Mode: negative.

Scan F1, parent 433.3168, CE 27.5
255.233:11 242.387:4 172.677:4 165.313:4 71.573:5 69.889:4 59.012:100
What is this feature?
Tentative composition C23H45O7-.

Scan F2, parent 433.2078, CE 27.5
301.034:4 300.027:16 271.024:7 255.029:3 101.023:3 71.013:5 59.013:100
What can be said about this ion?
Ion formula C20H33O10-; adduct and structure open.

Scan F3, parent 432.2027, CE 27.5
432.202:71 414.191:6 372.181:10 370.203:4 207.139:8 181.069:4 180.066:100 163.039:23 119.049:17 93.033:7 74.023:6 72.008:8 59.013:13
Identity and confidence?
Likely formula C23H31NO7 ([M-H]-, ion C23H30NO7-).

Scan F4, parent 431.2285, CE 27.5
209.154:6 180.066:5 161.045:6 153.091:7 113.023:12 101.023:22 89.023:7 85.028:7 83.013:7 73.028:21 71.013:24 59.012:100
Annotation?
Tentative composition C21H35O9-. This spectrum alone may not be enough to confirm it.

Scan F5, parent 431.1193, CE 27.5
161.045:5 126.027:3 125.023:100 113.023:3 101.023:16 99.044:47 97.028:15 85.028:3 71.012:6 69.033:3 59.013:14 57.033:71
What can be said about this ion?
Tentative composition C18H23O12-. This spectrum alone may not be enough to confirm it.

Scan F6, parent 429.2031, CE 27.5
429.203:100[precursor] 411.192:18[C23H27N2O5-] 370.185:5 369.182:41[C21H25N2O4-] 367.202:10[C22H27N2O3-] 240.124:28[C12H18NO4-] 238.144:11[C13H20NO3-] 203.082:20[C11H11N2O2-] 142.065:4 116.049:21 86.060:4 74.023:56 59.013:15 57.033:10
What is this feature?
Ion formula C23H29N2O6-; adduct and structure open. Estimated probability 0.94.

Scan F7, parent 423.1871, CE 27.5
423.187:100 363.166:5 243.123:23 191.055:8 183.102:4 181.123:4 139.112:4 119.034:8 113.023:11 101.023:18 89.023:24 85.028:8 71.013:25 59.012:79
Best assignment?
Likely formula C18H32O11 ([M-H]-, ion C18H31O11-).

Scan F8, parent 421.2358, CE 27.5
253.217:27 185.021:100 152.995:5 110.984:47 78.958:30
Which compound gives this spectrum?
Tentative composition C20H38O7P-. This spectrum alone may not be enough to confirm it.

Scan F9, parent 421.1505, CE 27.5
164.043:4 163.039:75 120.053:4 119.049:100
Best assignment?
Tentative composition C21H25O9-.

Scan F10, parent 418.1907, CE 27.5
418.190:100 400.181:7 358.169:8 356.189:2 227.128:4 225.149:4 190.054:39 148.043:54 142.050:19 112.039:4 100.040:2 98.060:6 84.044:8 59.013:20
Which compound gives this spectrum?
Precursor loses H2O to 400.181, C2H4O2 to 358.169.

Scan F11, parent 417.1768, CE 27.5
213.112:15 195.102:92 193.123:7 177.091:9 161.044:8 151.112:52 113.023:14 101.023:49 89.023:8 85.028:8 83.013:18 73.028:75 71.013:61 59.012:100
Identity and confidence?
Likely formula C19H30O10 ([M-H]-, ion C19H29O10-).

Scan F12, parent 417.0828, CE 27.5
417.082:100[precursor] 285.039:28 284.032:96[C15H8O6-•] 256.035:14 255.030:81 228.038:5 227.034:55[C13H7O4-]
What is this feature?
Likely Juglanin, O=c1c(OC2OC(CO)C(O)C2O)c(-c2ccc(O)cc2)oc2cc(O)cc(O)c12 or a close isomer (C20H18O10, [M-H]-). Estimated probability 0.85.
Ranked candidates for C20H18O10 [M-H]-: Juglanin, O=c1c(OC2OC(CO)C(O)C2O)c(-c2ccc(O)cc2)oc2cc(O)cc(O)c12 0.20 | Kaempferol-3-O-arabinoside, O=c1c(OC2OCC(O)C(O)C2O)c(-c2ccc(O)cc2)oc2cc(O)cc(O)c12 0.14 | something else 0.66

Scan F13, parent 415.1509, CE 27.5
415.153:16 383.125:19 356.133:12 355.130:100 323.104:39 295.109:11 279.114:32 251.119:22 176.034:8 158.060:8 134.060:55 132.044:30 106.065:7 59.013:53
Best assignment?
Precursor loses CH4O to 383.125, C2H4O2 to 355.130.

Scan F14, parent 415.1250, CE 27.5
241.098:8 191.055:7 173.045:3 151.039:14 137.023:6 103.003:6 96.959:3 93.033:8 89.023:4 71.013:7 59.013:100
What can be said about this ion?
Ranked ion formulas (unconfirmed): C20H20FN4O3S- (93% of fragment height). If right, neutral C20H21FN4O3S, [M-H]-. If C20H20FN4O3S-: fragment formulas: 241.098 C14H13N2O2-, 191.055 C8H12FO2S-, 103.003 C4H4FS-.

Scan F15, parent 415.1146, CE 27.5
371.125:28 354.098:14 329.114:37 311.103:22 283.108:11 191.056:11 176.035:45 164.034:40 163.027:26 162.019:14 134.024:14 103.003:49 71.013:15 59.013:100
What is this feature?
Precursor loses CO2 to 371.125, C3H2O3 to 329.114.

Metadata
Species named by the depositors: Vachellia farnesiana
MS platform: Q Exactive
Data set: Reference metabolome of Vachellia farnesiana, several tissues, redundant spectra removed
